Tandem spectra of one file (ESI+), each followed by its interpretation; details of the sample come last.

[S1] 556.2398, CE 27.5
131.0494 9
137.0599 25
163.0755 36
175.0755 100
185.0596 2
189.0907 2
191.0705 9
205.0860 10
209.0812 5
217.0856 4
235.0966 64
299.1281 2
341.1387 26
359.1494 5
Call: [M+NH4]+ of C26H34O12; a weak lead is Olivil 4'-O-glucoside, COc1cc(C2OCC(O)(Cc3ccc(OC4OC(CO)C(O)C(O)C4O)c(OC)c3)C2CO)ccc1O or something close to it.
Annotated peaks: 131.0494 = C9H7O+; 137.0599 = C8H9O2+; 163.0755 = C10H11O2+; 175.0755 = C11H11O2+; 191.0705 = C11H11O3+; 205.0860 = C12H13O3+; 209.0812 = C11H13O4+; 235.0966 = C13H15O4+; 359.1494 = C20H23O6+
Chance of each structure for C26H34O12 [M+NH4]+: Tanegoside (Not validated), COc1cc(C2OCC(C(OC3OC(CO)C(O)C(O)C3O)c3ccc(O)c(OC)c3)C2CO)ccc1O, p=6%; Olivil 4'-O-glucoside, COc1cc(C2OCC(O)(Cc3ccc(OC4OC(CO)C(O)C(O)C4O)c(OC)c3)C2CO)ccc1O, p=4%; something else, p=90%

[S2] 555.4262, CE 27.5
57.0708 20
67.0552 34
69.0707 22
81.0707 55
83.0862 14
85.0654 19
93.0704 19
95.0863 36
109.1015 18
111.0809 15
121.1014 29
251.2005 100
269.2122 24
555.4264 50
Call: Fragments with one fitting formula: 121.1014 C9H13+, 111.0809 C7H11O+, 109.1015 C8H13+, 95.0863 C7H11+, 93.0704 C7H9+, 85.0654 C5H9O+, 83.0862 C6H11+.

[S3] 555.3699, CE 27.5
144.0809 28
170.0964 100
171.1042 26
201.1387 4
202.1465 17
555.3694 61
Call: Fragments with one fitting formula: 170.0964 C12H12N+, 144.0809 C10H10N+. Ranked ion formulas (unconfirmed): C35H47N4O2+ (score 0.21, explains 100%).

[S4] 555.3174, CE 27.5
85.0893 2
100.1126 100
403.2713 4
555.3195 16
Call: Ion formula probably C30H43N4O6+.
Annotated peaks: 100.1126 = C6H14N+; 403.2713 = C22H35N4O3+; 555.3195 = C30H43N4O6+ precursor
Chance of each structure for C30H42N4O6 [M+H]+: CCN(CC)CCOC(=O)c1ccc(NC(=O)CCC(=O)Nc2ccc(C(=O)OCCN(CC)CC)cc2)cc1, p=34%; something else, p=66%

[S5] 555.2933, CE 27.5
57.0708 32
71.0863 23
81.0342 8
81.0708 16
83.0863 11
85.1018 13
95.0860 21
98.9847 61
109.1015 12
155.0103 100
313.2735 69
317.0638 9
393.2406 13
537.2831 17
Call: Likely the lipid LPI 16:0 (C25H49O12P, [M+H-H2O]+).
Annotated peaks: 57.0708 = C4H9+; 71.0863 = C5H11+; 81.0342 = C5H5O+; 81.0708 = C6H9+; 83.0863 = C6H11+; 85.1018 = C6H13+; 95.0860 = C7H11+; 98.9847 = H4O4P+; 109.1015 = C8H13+; 155.0103 = C3H8O5P+; 313.2735 = C19H37O3+; 317.0638 = C9H18O10P+; 393.2406 = C19H38O6P+; 537.2831 = C25H46O10P+ (H2O lost)

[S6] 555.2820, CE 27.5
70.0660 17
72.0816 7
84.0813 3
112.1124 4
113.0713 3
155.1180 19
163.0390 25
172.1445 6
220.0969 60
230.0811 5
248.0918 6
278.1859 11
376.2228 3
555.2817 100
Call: C29H39N4O7+; most likely C29H38N4O7 as [M+H]+. No structure assigned.
Annotated peaks: 70.0660 = C4H8N+; 72.0816 = C4H10N+; 84.0813 = C5H10N+; 112.1124 = C7H14N+; 113.0713 = C5H9N2O+; 155.1180 = C8H15N2O+; 163.0390 = C9H7O3+; 172.1445 = C8H18N3O+; 220.0969 = C12H14NO3+; 230.0811 = C13H12NO3+; 248.0918 = C13H14NO4+; 278.1859 = C15H24N3O2+; 376.2228 = C20H30N3O4+; 555.2817 = C29H39N4O7+ precursor

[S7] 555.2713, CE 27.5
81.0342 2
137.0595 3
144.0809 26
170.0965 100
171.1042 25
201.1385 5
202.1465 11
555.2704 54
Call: Fragments with one fitting formula: 170.0965 C12H12N+, 144.0809 C10H10N+. Ranked ion formulas (unconfirmed): C30H39N2O8+ (score 0.19, explains 96%).

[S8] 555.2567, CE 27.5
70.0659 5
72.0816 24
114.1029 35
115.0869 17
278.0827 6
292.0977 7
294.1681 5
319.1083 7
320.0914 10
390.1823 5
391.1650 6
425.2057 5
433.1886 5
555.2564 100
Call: Fragments with one fitting formula: 115.0869 C5H11N2O+, 114.1029 C5H12N3+.

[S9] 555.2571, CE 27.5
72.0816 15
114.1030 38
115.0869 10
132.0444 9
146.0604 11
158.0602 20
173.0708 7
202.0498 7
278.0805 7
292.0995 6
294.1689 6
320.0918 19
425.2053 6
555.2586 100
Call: Fragments with one fitting formula: 115.0869 C5H11N2O+, 114.1030 C5H12N3+.

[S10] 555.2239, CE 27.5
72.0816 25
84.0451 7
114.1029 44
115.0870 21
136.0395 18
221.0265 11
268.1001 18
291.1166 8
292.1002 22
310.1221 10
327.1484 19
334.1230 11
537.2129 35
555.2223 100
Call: Mass differences fit H2O to 537.2129. Fragments with one fitting formula: 115.0870 C5H11N2O+, 114.1029 C5H12N3+, 84.0451 C4H6NO+. Often a marker: 84.0451 (glutamate or glutamine fragment); isomers are possible.

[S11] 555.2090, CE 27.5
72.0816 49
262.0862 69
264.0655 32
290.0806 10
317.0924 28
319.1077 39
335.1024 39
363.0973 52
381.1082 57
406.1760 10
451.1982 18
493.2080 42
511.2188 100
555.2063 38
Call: Mass differences fit CO2 to 511.2188. Ranked ion formulas (unconfirmed): C27H31N4O9+ (score 0.29, explains 84%).

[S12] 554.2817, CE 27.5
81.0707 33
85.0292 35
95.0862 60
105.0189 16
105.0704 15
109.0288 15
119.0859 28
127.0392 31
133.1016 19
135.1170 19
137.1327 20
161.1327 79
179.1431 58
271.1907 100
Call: Ion formula probably C24H44NO13+.
Annotated peaks: 81.0707 = C6H9+; 85.0292 = C4H5O2+; 95.0862 = C7H11+; 105.0189 = C3H5O4+; 105.0704 = C8H9+; 109.0288 = C6H5O2+; 119.0859 = C9H11+; 127.0392 = C6H7O3+; 133.1016 = C10H13+; 135.1170 = C10H15+; 137.1327 = C10H17+; 161.1327 = C12H17+; 179.1431 = C12H19O+; 271.1907 = C15H27O4+

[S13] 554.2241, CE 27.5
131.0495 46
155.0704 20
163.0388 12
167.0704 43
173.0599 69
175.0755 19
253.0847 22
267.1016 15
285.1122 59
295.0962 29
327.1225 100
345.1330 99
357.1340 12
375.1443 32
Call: C26H36NO12+; most likely C26H32O12 as [M+NH4]+. No structure assigned.
Annotated peaks: 131.0495 = C9H7O+; 155.0704 = C8H11O3+; 163.0388 = C9H7O3+; 167.0704 = C9H11O3+; 173.0599 = C11H9O2+; 175.0755 = C11H11O2+; 267.1016 = C17H15O3+; 285.1122 = C17H17O4+; 295.0962 = C18H15O4+; 327.1225 = C19H19O5+; 345.1330 = C19H21O6+; 357.1340 = C20H21O6+; 375.1443 = C20H23O7+
Chance of each structure for C26H32O12 [M+NH4]+: COc1cc(C2Oc3c(OC)cc(C(C)=O)cc3C2COC2OC(CO)C(O)C(O)C2O)cc(OC)c1O, p=10%; something else, p=90%

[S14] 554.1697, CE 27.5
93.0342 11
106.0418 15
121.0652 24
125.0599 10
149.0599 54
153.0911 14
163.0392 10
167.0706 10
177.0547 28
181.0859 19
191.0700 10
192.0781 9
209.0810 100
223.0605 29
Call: Fragments with one fitting formula: 125.0599 C7H9O2+, 121.0652 C8H9O+, 93.0342 C6H5O+. Ranked ion formulas (unconfirmed): C25H32NO11S+ (score 0.41, explains 97%).

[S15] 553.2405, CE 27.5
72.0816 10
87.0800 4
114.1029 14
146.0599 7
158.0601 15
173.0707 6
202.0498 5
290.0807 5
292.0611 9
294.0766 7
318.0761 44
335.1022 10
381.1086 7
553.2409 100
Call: Fragments with one fitting formula: 146.0599 C9H8NO+, 114.1029 C5H12N3+.

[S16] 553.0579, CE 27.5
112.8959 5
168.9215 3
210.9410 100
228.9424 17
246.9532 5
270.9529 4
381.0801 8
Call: Likely inorganic or metal-containing ion.

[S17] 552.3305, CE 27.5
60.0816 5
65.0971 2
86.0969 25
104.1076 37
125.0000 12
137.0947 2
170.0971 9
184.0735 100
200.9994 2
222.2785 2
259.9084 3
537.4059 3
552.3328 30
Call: A weak lead: LPC 18:2;O2, C26H50NO9P, [M+H]+.
Annotated peaks: 60.0816 = C3H10N+; 86.0969 = C5H12N+; 104.1076 = C5H14NO+; 125.0000 = C2H6O4P+; 170.0971 = C12H12N+; 184.0735 = C5H15NO4P+; 552.3328 = C26H51NO9P+ precursor

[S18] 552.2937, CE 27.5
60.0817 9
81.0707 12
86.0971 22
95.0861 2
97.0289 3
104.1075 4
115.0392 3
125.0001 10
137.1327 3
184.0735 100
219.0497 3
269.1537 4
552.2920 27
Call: Ranked ion formulas (unconfirmed): C25H47NO10P+ (score 0.80, explains 86%); C30H43NNaO7+ (score 0.18, explains 86%). If right, neutral C25H46NO10P, [M+H]+. If C25H47NO10P+: fragments: 269.1537 C18H21O2+, 184.0735 C5H15NO4P+, 125.0001 C2H6O4P+, 86.0971 C5H12N+, 81.0707 C6H9+, 60.0817 C3H10N+.

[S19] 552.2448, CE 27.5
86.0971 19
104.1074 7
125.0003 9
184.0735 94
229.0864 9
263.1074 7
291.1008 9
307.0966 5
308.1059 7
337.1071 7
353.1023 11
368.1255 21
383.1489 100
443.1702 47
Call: Fragments with one fitting formula: 104.1074 C5H14NO+, 86.0971 C5H12N+.

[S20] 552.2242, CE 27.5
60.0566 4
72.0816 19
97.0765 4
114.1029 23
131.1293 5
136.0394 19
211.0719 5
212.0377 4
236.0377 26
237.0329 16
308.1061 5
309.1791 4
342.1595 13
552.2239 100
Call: Fragments with one fitting formula: 131.1293 C5H15N4+, 114.1029 C5H12N3+, 97.0765 C5H9N2+. Ranked ion formulas (unconfirmed): C31H30N5O5+ (score 0.10, explains 82%).

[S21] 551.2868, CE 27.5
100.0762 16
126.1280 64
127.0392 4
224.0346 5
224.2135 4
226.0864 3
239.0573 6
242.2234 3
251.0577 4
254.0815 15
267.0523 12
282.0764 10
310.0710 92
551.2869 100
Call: Fragments with one fitting formula: 126.1280 C8H16N+, 100.0762 C5H10NO+. Ranked ion formulas (unconfirmed): C30H39N4O6+ (score 0.11, explains 97%).

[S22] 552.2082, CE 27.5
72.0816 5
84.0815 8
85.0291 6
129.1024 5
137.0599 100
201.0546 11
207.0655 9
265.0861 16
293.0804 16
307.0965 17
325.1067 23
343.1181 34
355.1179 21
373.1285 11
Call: [M+NH4]+ of C26H30O12; a weak lead is Aegineoside, COc1cc(C2Oc3c(OC)cc(C=CC(=O)O)cc3C2CO)ccc1OC1OC(CO)C(O)C(O)C1O or something close to it. Likely class: 2-arylbenzofuran flavonoids.
Annotated peaks: 85.0291 = C4H5O2+; 137.0599 = C8H9O2+; 201.0546 = C12H9O3+; 207.0655 = C11H11O4+; 265.0861 = C17H13O3+; 293.0804 = C18H13O4+; 325.1067 = C19H17O5+; 343.1181 = C19H19O6+; 355.1179 = C20H19O6+; 373.1285 = C20H21O7+

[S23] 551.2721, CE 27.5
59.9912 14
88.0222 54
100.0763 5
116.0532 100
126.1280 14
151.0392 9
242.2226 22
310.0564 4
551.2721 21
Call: Fragments with one fitting formula: 126.1280 C8H16N+. Ranked ion formulas (unconfirmed): C27H43N4O4S2+ (score 0.12, explains 90%).

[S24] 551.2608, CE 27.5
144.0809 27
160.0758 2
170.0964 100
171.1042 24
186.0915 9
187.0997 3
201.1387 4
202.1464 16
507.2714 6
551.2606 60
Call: Fragments with one fitting formula: 170.0964 C12H12N+, 144.0809 C10H10N+. Ranked ion formulas (unconfirmed): C27H39N2O10+ (score 0.28, explains 100%).

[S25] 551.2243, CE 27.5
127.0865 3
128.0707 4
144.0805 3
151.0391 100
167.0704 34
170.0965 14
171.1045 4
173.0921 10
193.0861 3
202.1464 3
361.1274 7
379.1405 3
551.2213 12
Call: Ranked ion formulas (unconfirmed): C26H35N2O11+ (score 0.58, explains 90%). If right, neutral C26H34N2O11, [M+H]+. If C26H35N2O11+: fragments: 173.0921 C7H13N2O3+, 170.0965 C12H12N+, 167.0704 C9H11O3+, 151.0391 C8H7O3+, 128.0707 C6H10NO2+.

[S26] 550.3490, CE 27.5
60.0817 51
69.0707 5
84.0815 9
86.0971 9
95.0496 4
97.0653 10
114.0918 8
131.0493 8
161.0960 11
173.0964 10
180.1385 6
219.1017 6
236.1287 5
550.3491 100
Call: Fragments with one fitting formula: 114.0918 C6H12NO+, 97.0653 C6H9O+, 95.0496 C6H7O+, 86.0971 C5H12N+, 84.0815 C5H10N+. Often a marker: 86.0971 (leucine or isoleucine immonium), 84.0815 (lysine or pipecolate immonium); isomers are possible.

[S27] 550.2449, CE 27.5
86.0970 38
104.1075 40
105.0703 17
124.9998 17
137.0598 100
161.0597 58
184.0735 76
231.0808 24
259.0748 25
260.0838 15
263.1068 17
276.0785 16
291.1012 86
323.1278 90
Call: Fragments with one fitting formula: 105.0703 C8H9+, 104.1075 C5H14NO+, 86.0970 C5H12N+. Often a marker: 104.1075 (choline); isomers are possible.

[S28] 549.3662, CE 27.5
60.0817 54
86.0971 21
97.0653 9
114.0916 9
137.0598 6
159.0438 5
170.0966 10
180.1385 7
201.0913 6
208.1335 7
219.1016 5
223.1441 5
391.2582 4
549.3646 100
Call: Fragments with one fitting formula: 170.0966 C12H12N+, 114.0916 C6H12NO+, 97.0653 C6H9O+, 86.0971 C5H12N+. Often a marker: 86.0971 (leucine or isoleucine immonium); isomers are possible.

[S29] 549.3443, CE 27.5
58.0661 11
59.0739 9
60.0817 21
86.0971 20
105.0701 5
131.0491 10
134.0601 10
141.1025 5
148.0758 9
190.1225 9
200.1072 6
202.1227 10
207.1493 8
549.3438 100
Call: Fragments with one fitting formula: 141.1025 C7H13N2O+, 105.0701 C8H9+, 86.0971 C5H12N+. Often a marker: 86.0971 (leucine or isoleucine immonium); isomers are possible.

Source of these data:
Study organism: Selaginella moellendorffii
Instrument: Q Exactive
Title: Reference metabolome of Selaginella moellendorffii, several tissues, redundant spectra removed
